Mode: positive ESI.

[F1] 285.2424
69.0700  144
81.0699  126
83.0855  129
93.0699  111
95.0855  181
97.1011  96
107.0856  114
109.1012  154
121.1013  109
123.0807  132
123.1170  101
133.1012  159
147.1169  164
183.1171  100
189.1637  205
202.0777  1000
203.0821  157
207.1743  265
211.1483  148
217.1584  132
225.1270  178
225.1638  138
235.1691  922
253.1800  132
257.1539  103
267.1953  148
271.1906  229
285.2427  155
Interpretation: The ion is C17H33O3+. This scan alone may not settle the call. Eluted at 9.5 min.

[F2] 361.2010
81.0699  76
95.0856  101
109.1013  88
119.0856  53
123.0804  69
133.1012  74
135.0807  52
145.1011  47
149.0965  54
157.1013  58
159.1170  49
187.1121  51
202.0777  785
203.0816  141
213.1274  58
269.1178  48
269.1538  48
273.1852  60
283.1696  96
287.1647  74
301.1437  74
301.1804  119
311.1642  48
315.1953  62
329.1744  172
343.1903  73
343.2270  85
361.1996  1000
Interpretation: The ion is C21H29O5+. Eluted at 9.5 min.

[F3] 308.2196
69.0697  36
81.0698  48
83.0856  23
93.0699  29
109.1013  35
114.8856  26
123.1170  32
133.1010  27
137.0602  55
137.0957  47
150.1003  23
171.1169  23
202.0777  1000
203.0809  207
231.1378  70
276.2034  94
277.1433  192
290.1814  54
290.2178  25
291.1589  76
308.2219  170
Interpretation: Ion formula probably C16H31NNaO3+. This ion alone may not settle the call. Some main peaks are unassigned, so the spectrum may be mixed. Eluted at 9.5 min.

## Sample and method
Listed for the study as a whole: Synechococcus, environmental samples
Acquired on: Orbitrap Exploris 480
Method: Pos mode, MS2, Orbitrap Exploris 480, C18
Material: DOM extract with medium algal extract (15 ug)
Title: DOM Interlab Ring Trial LCMS - Lab 26
Keywords: LCMS, DOM, Algal, Interlab
